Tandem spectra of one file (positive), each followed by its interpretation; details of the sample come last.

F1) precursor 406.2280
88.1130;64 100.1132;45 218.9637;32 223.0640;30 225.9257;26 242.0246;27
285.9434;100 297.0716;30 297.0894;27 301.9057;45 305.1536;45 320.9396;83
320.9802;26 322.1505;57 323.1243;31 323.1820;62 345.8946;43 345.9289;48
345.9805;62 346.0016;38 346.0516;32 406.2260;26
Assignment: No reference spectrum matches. No confident formula. Fragments with one fitting formula: 100.1132 C6H14N+, 88.1130 C5H14N+. It comes off at 13.5 min.

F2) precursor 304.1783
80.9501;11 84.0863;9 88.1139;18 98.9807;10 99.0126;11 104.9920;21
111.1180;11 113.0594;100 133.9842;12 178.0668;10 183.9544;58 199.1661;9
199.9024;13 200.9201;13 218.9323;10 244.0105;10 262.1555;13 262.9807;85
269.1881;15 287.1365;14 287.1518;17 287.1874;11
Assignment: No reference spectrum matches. No confident formula. Losses from the precursor: NH3 to 287.1518. Fragments with one fitting formula: 111.1180 C8H15+. It comes off at 14.4 min.

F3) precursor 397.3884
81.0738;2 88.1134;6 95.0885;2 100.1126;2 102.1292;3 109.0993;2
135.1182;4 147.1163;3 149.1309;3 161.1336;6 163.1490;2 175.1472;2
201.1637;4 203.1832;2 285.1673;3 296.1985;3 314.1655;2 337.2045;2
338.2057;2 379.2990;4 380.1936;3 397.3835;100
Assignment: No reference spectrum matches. No confident formula. Fragments with one fitting formula: 163.1490 C12H19+, 161.1336 C12H17+, 100.1126 C6H14N+. It comes off at 11.2 min.

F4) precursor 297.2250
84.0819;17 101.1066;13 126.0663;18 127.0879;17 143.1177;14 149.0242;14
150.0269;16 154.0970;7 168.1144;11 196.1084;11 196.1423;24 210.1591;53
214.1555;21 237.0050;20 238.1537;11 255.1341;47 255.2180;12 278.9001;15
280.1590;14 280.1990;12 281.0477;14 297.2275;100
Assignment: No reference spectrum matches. No confident formula. Losses from the precursor: NH3 to 280.1990, C3H9N to 238.1537. Fragments with one fitting formula: 101.1066 C5H13N2+, 84.0819 C5H10N+. Often a marker: 84.0819 (lysine or pipecolate immonium); isomers are possible. It comes off at 12.4 min.

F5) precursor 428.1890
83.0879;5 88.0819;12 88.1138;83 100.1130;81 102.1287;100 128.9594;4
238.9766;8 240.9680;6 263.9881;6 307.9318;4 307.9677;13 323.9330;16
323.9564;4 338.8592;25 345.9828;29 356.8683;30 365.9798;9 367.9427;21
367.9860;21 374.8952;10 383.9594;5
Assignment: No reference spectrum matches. No confident formula. Fragments with one fitting formula: 102.1287 C6H16N+, 100.1130 C6H14N+. It comes off at 15.9 min.

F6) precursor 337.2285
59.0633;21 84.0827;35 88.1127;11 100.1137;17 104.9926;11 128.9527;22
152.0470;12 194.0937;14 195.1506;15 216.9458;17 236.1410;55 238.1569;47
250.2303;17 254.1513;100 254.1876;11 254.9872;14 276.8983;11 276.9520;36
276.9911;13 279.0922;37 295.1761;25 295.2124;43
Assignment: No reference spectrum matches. No confident formula. Fragments with one fitting formula: 88.1127 C5H14N+. It comes off at 15.6 min.

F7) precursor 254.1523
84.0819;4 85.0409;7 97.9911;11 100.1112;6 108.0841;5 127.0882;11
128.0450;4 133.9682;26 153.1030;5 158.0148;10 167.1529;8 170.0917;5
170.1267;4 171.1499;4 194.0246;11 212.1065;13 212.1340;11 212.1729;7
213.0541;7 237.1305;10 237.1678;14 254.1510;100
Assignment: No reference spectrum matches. No confident formula. Losses from the precursor: C3H6 to 212.1065. Fragments with one fitting formula: 153.1030 C8H13N2O+, 100.1112 C6H14N+, 85.0409 C3H5N2O+, 84.0819 C5H10N+. It comes off at 14.6 min.

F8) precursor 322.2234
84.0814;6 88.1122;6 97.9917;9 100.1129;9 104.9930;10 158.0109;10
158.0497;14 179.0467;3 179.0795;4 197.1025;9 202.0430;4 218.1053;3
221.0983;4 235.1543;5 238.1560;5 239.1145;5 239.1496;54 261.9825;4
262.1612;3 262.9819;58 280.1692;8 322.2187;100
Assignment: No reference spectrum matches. No confident formula. Fragments with one fitting formula: 100.1129 C6H14N+, 88.1122 C5H14N+, 84.0814 C5H10N+. It comes off at 14.3 min.

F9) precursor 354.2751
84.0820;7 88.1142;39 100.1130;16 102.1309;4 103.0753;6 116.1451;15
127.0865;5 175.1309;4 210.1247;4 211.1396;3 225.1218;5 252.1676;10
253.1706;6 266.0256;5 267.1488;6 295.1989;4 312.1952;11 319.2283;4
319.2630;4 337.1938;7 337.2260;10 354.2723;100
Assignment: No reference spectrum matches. No confident formula. Fragments with one fitting formula: 100.1130 C6H14N+, 84.0820 C5H10N+. Often a marker: 84.0820 (lysine or pipecolate immonium); isomers are possible. It comes off at 15.4 min.

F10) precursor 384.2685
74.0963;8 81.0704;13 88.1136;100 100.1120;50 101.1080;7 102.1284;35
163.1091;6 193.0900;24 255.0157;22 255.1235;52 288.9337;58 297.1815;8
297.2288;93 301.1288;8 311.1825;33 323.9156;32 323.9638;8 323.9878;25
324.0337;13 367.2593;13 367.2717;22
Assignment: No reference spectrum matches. No confident formula. Fragments with one fitting formula: 102.1284 C6H16N+, 101.1080 C5H13N2+, 100.1120 C6H14N+, 81.0704 C6H9+, 74.0963 C4H12N+. It comes off at 15.7 min.

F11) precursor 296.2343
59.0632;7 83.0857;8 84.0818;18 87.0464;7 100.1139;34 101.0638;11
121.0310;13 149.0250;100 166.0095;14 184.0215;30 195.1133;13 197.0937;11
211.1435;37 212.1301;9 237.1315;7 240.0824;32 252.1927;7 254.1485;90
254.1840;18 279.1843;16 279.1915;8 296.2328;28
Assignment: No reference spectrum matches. No confident formula. Fragments with one fitting formula: 84.0818 C5H10N+, 83.0857 C6H11+. Often a marker: 84.0818 (lysine or pipecolate immonium); isomers are possible. It comes off at 18.0 min.

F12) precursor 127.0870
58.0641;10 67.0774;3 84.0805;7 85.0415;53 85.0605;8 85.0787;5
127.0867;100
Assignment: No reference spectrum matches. No confident formula. Losses from the precursor: C3H6 to 85.0415, HNCO to 84.0805. Fragments with one fitting formula: 84.0805 C5H10N+, 58.0641 C3H8N+. It comes off at 19.5 min.

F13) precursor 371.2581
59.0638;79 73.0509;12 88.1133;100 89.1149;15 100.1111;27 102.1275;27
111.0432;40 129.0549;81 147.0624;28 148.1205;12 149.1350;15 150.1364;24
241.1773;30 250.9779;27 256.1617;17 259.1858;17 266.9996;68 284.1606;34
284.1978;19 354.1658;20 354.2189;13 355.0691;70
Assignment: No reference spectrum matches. No confident formula. Fragments with one fitting formula: 102.1275 C6H16N+, 100.1111 C6H14N+, 88.1133 C5H14N+. It comes off at 11.6 min.

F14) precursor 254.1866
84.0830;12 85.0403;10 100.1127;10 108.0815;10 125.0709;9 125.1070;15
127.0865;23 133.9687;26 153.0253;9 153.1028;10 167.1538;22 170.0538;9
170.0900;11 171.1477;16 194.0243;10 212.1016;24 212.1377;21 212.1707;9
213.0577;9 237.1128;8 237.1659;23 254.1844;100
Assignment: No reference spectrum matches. No confident formula. Fragments with one fitting formula: 125.1070 C7H13N2+, 108.0815 C7H10N+, 100.1127 C6H14N+, 85.0403 C3H5N2O+. It comes off at 13.2 min.

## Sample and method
Organism: Homo sapiens
Material: plasma
Treatment: rest
Method: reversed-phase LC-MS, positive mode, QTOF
Clinical group: healthy control
Study: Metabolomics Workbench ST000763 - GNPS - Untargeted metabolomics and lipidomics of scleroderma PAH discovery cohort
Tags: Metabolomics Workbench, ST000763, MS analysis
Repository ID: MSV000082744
